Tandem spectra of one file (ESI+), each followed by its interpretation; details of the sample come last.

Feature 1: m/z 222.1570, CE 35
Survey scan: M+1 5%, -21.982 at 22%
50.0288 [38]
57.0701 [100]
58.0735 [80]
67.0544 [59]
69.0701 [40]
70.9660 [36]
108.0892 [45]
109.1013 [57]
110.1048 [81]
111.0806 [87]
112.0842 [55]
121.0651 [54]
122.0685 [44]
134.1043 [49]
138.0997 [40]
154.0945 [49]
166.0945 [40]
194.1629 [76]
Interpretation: Ion formula C14H21O2+; adduct and structure open. What was isolated is the M+1 isotope of that ion. Retention 101 s.

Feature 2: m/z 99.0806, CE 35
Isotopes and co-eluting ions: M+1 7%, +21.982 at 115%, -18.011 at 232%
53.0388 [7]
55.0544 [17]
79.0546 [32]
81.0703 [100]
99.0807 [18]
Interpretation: Likely formula C6H10O ([M+H]+, ion C6H11O+). Retention 102 s.
Annotated peaks: m/z 99.0807 C6H11O+ precursor; m/z 81.0703 C6H9+ (H2O lost); m/z 55.0544 C4H7+ (C2H4O lost); m/z 53.0388 C4H5+ (C2H6O lost)
Possible structures for C6H10O [M+H]+ (probability): Cyclohexanone, O=C1CCCCC1 (0.22); 3-methylcyclopentanone, CC1CCC(=O)C1 (0.08); 4-hexen-3-one, CC=CC(=O)CC (0.07); none of these (0.63)

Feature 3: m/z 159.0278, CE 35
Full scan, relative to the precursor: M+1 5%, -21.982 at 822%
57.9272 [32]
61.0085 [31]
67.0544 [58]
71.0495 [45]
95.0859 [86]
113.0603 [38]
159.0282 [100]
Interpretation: Ion formula C5H4N4NaO+; adduct and structure open. Another ion of the same compound would help confirm this. Much of the strong signal is not assigned to this ion. Retention 102 s.

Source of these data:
Source: Vibrio cholerae
Acquired on: Thermo Fusion Orbitrap
Material: bacterial cells
Method: rp pos
Strain: N16961 background
Sample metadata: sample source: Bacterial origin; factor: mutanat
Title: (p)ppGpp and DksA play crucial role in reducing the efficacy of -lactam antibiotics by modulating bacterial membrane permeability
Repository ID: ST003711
